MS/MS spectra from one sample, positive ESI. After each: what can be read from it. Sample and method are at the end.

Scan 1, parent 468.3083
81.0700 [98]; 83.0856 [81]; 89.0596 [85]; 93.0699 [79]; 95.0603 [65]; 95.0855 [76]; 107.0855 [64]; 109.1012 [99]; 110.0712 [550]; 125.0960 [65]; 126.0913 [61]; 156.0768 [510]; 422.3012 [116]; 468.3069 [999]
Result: Ion C24H42N3O6+, likely [M+H]+ of C24H41N3O6; structure open. A better scan would help confirm this. RT = 4.0 min.
Peak formulas, by exact mass: 468.3069 C24H42N3O6+ precursor | 422.3012 C23H40N3O4+ (CH2O2 lost) | 156.0768 C6H10N3O2+ | 126.0913 C7H12NO+ | 125.0960 C8H13O+ | 110.0712 C5H8N3+ | 109.1012 C8H13+ | 107.0855 C8H11+ | 95.0855 C7H11+ | 95.0603 C5H7N2+ | 93.0699 C7H9+ | 83.0856 C6H11+ | 81.0700 C6H9+

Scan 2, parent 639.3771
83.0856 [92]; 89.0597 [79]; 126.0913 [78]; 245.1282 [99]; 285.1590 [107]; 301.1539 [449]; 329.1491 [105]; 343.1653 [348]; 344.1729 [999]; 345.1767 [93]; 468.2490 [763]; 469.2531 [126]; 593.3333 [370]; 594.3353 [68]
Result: Best ion formula, uncertain: C35H51N4O7+. Likely class: Tetrapyrroles and derivatives. RT = 4.1 min.
Peak formulas, by exact mass: 593.3333 C33H45N4O6+ (C2H6O lost) | 468.2490 C26H34N3O5+ | 344.1729 C19H24N2O4+• | 343.1653 C19H23N2O4+ | 329.1491 C18H21N2O4+ | 301.1539 C17H21N2O3+ | 285.1590 C17H21N2O2+ | 245.1282 C14H17N2O2+ | 126.0913 C7H12NO+ | 83.0856 C6H11+

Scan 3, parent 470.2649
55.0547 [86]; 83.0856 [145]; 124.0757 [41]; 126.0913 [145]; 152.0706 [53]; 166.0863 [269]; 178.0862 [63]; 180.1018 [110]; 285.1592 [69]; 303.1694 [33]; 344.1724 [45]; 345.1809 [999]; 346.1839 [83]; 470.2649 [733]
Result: Small ions: 83.0856 C6H11+, 55.0547 C4H7+. Formula candidates: C26H36N3O5+ (score 0.23, explains 95%). RT = 3.8 min

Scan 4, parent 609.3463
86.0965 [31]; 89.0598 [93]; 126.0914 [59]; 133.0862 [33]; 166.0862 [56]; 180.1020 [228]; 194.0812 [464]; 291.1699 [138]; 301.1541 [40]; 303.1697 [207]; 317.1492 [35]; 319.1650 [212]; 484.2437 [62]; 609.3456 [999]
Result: Ion formula C27H54NaO13+; adduct and structure open. Another ion of the same compound would help confirm this. RT = 4.2 min

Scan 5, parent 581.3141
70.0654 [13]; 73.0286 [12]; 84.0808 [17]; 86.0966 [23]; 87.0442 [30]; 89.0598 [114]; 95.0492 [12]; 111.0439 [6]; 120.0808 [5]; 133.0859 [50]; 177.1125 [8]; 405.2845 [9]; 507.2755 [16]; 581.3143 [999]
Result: Small ions: 89.0598 C4H9O2+, 87.0442 C4H7O2+, 86.0966 C5H12N+, 84.0808 C5H10N+, 73.0286 C3H5O2+, 70.0654 C4H8N+. Possible markers: 89.0598 (polyethylene glycol unit), 86.0966 (leucine or isoleucine immonium). RT = 3.6 min

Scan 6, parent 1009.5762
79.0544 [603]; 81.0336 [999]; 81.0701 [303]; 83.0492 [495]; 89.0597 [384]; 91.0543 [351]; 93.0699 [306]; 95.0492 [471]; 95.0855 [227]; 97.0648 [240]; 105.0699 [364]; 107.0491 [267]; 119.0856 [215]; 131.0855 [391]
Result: [M+Na]+ of C44H90O23; best candidate, uncertain: OCCOCCOCCOCCOCCOCCOCCOCCOCCOCCOCCOCCOCCOCCOCCOCCOCCOCCOCCOCCOCCOCCO. Another ion of the same compound would help confirm this. RT = 3.6 min.
Peak formulas, by exact mass: 131.0855 C10H11+ | 119.0856 C9H11+ | 107.0491 C7H7O+ | 105.0699 C8H9+ | 97.0648 C6H9O+ | 95.0855 C7H11+ | 95.0492 C6H7O+ | 93.0699 C7H9+ | 91.0543 C7H7+ | 89.0597 C4H9O2+ | 83.0492 C5H7O+ | 81.0701 C6H9+ | 81.0336 C5H5O+ | 79.0544 C6H7+

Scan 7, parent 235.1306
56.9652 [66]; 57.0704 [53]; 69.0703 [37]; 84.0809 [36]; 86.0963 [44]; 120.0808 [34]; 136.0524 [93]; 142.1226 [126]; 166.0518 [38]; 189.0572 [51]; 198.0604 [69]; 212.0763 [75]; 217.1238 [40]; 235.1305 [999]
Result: Small ions: 86.0963 C5H12N+, 84.0809 C5H10N+, 69.0703 C5H9+, 57.0704 C4H9+. Possible markers: 86.0963 (leucine or isoleucine immonium), 84.0809 (lysine or pipecolate immonium). RT = 3.9 min

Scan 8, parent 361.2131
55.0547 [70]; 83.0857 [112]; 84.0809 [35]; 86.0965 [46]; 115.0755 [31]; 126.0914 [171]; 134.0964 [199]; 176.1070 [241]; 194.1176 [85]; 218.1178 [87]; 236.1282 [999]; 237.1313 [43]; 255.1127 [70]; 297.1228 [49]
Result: Small ions: 134.0964 C9H12N+, 83.0857 C6H11+, 55.0547 C4H7+. Formula candidates: C20H29N2O4+ (score 0.12, explains 85%). RT = 4.1 min

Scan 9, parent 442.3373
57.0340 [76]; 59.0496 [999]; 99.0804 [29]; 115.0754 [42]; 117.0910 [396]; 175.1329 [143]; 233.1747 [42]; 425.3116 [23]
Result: Likely PPG (7), CC(O)COC(C)COC(C)COC(C)COC(C)COC(C)COC(C)CO (C21H44O8, [M+NH4]+). Likely class: Organooxygen compounds. RT = 4.2 min.
Ranked candidates for C21H44O8 [M+NH4]+: PPG (7), CC(O)COC(C)COC(C)COC(C)COC(C)COC(C)COC(C)CO, p=86% | CC(O)COCC(C)OCC(C)OCC(C)OCC(C)OCC(C)OCC(C)O, p=3% | not listed, p=11%
Peak formulas, by exact mass: 233.1747 C12H25O4+ | 175.1329 C9H19O3+ | 117.0910 C6H13O2+ | 115.0754 C6H11O2+ | 59.0496 C3H7O+ | 57.0340 C3H5O+

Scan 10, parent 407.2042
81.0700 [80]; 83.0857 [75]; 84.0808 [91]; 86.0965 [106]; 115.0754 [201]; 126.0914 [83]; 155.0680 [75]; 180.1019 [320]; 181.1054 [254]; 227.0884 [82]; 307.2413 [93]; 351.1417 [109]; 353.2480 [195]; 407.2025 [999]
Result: Losses from the precursor: C4H8 to 351.1417. Small ions: 86.0965 C5H12N+, 84.0808 C5H10N+, 83.0857 C6H11+, 81.0700 C6H9+. Possible markers: 86.0965 (leucine or isoleucine immonium), 84.0808 (lysine or pipecolate immonium). RT = 4.1 min

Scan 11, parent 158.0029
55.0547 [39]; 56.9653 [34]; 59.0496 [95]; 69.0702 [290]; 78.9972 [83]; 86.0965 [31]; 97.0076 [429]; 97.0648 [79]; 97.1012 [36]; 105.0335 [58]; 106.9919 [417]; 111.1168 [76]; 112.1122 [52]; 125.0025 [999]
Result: No confident match or formula. RT = 4.3 min

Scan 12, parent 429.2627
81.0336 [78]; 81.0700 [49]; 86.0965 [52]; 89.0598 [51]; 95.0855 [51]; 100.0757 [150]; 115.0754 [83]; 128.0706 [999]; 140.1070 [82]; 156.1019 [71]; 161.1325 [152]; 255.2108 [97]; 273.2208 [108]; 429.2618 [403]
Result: Small ions: 161.1325 C12H17+, 95.0855 C7H11+, 89.0598 C4H9O2+, 86.0965 C5H12N+. RT = 4.2 min

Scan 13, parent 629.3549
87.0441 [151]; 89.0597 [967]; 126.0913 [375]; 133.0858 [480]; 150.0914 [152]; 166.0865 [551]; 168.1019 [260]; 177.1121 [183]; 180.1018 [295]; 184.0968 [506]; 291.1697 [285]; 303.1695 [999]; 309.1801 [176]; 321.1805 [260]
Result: Best ion formula, uncertain: C33H49N4O8+. RT = 4.1 min.
Peak formulas, by exact mass: 321.1805 C17H25N2O4+ | 309.1801 C16H25N2O4+ | 303.1695 C17H23N2O3+ | 291.1697 C16H23N2O3+ | 184.0968 C9H14NO3+ | 180.1018 C10H14NO2+ | 168.1019 C9H14NO2+ | 166.0865 C9H12NO2+ | 150.0914 C9H12NO+ | 126.0913 C7H12NO+ | 87.0441 C4H7O2+

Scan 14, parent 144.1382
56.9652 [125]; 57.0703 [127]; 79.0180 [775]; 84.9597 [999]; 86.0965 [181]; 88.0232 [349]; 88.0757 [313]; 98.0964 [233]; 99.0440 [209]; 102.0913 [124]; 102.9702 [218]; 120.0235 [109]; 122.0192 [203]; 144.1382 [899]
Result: Ion C8H18NO+, likely [M+H]+ of C8H17NO; structure open. RT = 4.0 min

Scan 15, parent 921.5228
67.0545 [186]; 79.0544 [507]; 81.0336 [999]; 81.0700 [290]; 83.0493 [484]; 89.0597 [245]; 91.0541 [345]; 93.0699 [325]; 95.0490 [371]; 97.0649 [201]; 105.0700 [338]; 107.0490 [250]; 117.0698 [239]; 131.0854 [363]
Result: [M+Na]+ of C40H82O21; best candidate, uncertain: OCCOCCOCCOCCOCCOCCOCCOCCOCCOCCOCCOCCOCCOCCOCCOCCOCCOCCOCCOCCO. A better scan would help confirm this. RT = 3.5 min.
Ranked candidates for C40H82O21 [M+Na]+: OCCOCCOCCOCCOCCOCCOCCOCCOCCOCCOCCOCCOCCOCCOCCOCCOCCOCCOCCOCCO, p=60% | not listed, p=40%
Peak formulas, by exact mass: 131.0854 C10H11+ | 117.0698 C9H9+ | 107.0490 C7H7O+ | 105.0700 C8H9+ | 97.0649 C6H9O+ | 95.0490 C6H7O+ | 93.0699 C7H9+ | 91.0541 C7H7+ | 89.0597 C4H9O2+ | 83.0493 C5H7O+ | 81.0700 C6H9+ | 81.0336 C5H5O+ | 79.0544 C6H7+ | 67.0545 C5H7+

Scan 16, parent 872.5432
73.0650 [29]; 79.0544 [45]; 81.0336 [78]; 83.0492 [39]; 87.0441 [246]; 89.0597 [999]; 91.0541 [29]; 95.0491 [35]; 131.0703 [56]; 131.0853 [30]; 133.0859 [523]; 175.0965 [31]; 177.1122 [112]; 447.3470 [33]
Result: Likely OCCOCCOCCOCCOCCOCCOCCOCCOCCOCCOCCOCCOCCOCCOCCOCCOCCOCCOCCO (C38H78O20, [M+NH4]+). Likely class: Organooxygen compounds. RT = 3.5 min.
Ranked candidates for C38H78O20 [M+NH4]+: OCCOCCOCCOCCOCCOCCOCCOCCOCCOCCOCCOCCOCCOCCOCCOCCOCCOCCOCCO, p=71% | not listed, p=29%
Peak formulas, by exact mass: 177.1122 C8H17O4+ (piece *CCOCCOCCOCCO) | 133.0859 C6H13O3+ (piece *CCOCCOCCO) | 131.0703 C6H11O3+ | 89.0597 C4H9O2+ (piece *CCOCCO) | 87.0441 C4H7O2+ | 81.0336 C5H5O+ | 79.0544 C6H7+

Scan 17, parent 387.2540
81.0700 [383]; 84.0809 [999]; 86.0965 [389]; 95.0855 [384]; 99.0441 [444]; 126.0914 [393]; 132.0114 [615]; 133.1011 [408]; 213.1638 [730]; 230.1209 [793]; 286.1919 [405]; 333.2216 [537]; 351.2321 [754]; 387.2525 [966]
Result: Losses from the precursor: 2 H2O to 351.2321, 3 H2O to 333.2216. Small ions: 133.1011 C10H13+, 95.0855 C7H11+, 86.0965 C5H12N+, 84.0809 C5H10N+, 81.0700 C6H9+. Possible markers: 86.0965 (leucine or isoleucine immonium), 84.0809 (lysine or pipecolate immonium). RT = 4.1 min

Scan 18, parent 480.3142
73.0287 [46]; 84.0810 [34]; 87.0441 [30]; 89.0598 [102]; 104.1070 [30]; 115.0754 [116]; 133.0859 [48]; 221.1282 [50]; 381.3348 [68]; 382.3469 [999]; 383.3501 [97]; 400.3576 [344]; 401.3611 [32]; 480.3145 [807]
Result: Best ion formula, uncertain: C27H46NO4S+. RT = 4.2 min.
Peak formulas, by exact mass: 480.3145 C27H46NO4S+ precursor | 400.3576 C27H46NO+ (SO3 lost) | 382.3469 C27H44N+ (H2O4S lost) | 381.3348 C24H45O3+ (C3HNOS lost) | 115.0754 C6H11O2+ | 73.0287 C3H5O2+

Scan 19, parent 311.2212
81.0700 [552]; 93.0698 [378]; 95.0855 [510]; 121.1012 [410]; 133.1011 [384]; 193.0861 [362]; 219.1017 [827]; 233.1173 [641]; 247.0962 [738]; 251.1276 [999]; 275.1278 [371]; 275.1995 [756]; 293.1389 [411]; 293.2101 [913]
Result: Losses from the precursor: H2O to 293.2101, 2 H2O to 275.1995. Small ions: 133.1011 C10H13+, 95.0855 C7H11+, 93.0698 C7H9+, 81.0700 C6H9+. RT = 4.3 min

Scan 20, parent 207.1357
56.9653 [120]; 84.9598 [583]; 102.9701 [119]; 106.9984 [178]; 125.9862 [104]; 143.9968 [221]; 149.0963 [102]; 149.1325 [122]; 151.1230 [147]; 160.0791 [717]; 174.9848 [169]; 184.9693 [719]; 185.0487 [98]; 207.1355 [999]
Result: Small ions: 151.1230 C9H15N2+, 149.0963 C10H13O+. RT = 4.1 min

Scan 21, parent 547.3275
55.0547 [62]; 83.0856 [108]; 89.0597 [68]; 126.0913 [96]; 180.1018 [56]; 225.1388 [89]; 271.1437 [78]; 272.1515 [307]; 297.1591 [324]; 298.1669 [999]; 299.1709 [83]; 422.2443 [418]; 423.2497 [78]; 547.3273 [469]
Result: Ion C32H43N4O4+, likely [M+H]+ of C32H42N4O4; structure open. A better scan would help confirm this. RT = 4.3 min.
Peak formulas, by exact mass: 547.3273 C32H43N4O4+ precursor | 422.2443 C25H32N3O3+ | 298.1669 C18H22N2O2+• | 297.1591 C18H21N2O2+ | 272.1515 C16H20N2O2+• | 271.1437 C16H19N2O2+ | 225.1388 C15H17N2+ | 180.1018 C10H14NO2+ | 126.0913 C7H12NO+ | 83.0856 C6H11+ | 55.0547 C4H7+

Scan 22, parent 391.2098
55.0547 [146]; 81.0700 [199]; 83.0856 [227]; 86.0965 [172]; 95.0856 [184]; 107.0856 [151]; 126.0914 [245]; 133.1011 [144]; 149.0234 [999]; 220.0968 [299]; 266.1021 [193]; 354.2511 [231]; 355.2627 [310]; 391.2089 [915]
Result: Small ions: 133.1011 C10H13+, 107.0856 C8H11+, 95.0856 C7H11+, 86.0965 C5H12N+, 83.0856 C6H11+, 81.0700 C6H9+, 55.0547 C4H7+. Possible markers: 86.0965 (leucine or isoleucine immonium). RT = 4.2 min

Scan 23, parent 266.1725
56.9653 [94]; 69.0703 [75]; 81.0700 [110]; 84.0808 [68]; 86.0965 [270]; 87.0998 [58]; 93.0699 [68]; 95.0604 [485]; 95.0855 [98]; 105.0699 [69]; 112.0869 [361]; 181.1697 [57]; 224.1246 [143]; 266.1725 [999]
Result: Best ion formula, uncertain: C13H25NNaO3+. Another ion of the same compound would help confirm this. RT = 4.4 min

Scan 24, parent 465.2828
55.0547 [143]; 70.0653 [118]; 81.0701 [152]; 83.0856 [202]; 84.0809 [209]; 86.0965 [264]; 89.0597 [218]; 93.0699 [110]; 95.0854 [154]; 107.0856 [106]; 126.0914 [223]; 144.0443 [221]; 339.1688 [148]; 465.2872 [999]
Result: Small ions: 107.0856 C8H11+, 95.0854 C7H11+, 93.0699 C7H9+, 89.0597 C4H9O2+, 86.0965 C5H12N+, 84.0809 C5H10N+, 83.0856 C6H11+, 81.0701 C6H9+, 70.0653 C4H8N+, 55.0547 C4H7+. Possible markers: 89.0597 (polyethylene glycol unit), 86.0965 (leucine or isoleucine immonium), 84.0809 (lysine or pipecolate immonium). RT = 4.2 min

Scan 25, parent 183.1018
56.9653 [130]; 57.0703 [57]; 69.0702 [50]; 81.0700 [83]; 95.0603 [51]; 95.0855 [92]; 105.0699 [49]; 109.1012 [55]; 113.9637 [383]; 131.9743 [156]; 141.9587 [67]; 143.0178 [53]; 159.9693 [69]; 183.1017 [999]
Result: Ion C10H15O3+, likely [M+H]+ of C10H14O3; structure open. RT = 4.2 min

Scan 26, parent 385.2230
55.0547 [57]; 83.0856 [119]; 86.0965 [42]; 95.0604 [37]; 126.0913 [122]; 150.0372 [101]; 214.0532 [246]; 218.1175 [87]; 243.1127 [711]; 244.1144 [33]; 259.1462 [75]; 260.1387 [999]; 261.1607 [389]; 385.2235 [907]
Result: Best ion formula, uncertain: C21H29N4O3+. RT = 3.6 min.
Ranked candidates for C21H28N4O3 [M+H]+: NC(=O)c1cccc2c1C(=O)N(C1CCN(C3CCC(C(N)=O)CC3)CC1)C2, p=22% | COc1ccc(-c2cn3c(n2)COC(CNC2CCN(C(C)=O)CC2)C3)cc1, p=4% | not listed, p=74%
Peak formulas, by exact mass: 385.2235 C21H29N4O3+ precursor | 261.1607 C15H21N2O2+ | 260.1387 C14H18N3O2+ | 243.1127 C14H15N2O2+ | 218.1175 C13H16NO2+ | 126.0913 C7H12NO+ | 86.0965 C5H12N+ | 83.0856 C6H11+ | 55.0547 C4H7+

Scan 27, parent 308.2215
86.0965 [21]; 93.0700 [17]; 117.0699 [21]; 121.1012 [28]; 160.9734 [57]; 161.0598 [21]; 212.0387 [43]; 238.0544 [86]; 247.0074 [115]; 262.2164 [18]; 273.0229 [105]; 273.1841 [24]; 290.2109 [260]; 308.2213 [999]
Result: Ion C18H30NO3+, likely [M+H]+ of C18H29NO3; structure open. RT = 4.1 min

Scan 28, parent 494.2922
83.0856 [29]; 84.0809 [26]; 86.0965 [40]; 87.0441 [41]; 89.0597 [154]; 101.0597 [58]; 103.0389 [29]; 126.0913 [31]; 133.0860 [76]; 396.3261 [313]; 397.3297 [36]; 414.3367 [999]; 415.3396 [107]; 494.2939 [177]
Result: Ion C27H44NO5S+, likely [M+H]+ of C27H43NO5S; structure open. RT = 4.0 min.
Peak formulas, by exact mass: 494.2939 C27H44NO5S+ precursor | 414.3367 C27H44NO2+ (SO3 lost) | 396.3261 C27H42NO+ (H2O4S lost) | 101.0597 C5H9O2+ | 87.0441 C4H7O2+

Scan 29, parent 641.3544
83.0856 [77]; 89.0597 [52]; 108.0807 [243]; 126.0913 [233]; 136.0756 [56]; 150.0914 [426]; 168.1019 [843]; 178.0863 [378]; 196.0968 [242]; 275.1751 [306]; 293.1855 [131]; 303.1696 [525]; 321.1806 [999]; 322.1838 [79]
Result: Best ion formula, uncertain: C34H49N4O8+. Another ion of the same compound would help confirm this. RT = 3.7 min.
Peak formulas, by exact mass: 321.1806 C17H25N2O4+ | 303.1696 C17H23N2O3+ | 293.1855 C16H25N2O3+ | 275.1751 C16H23N2O2+ | 196.0968 C10H14NO3+ | 178.0863 C10H12NO2+ | 168.1019 C9H14NO2+ | 150.0914 C9H12NO+ | 136.0756 C8H10NO+ | 126.0913 C7H12NO+ | 108.0807 C7H10N+ | 83.0856 C6H11+

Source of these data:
Sample origin: Homo sapiens
Mass spectrometer: Q Exactive
Study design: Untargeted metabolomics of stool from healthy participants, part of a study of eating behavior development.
This injection: clinical group: healthy; extract: ethanol-water (9:1); material: stool; method: C18 RP-UHPLC, Q Exactive, positive mode
Dataset: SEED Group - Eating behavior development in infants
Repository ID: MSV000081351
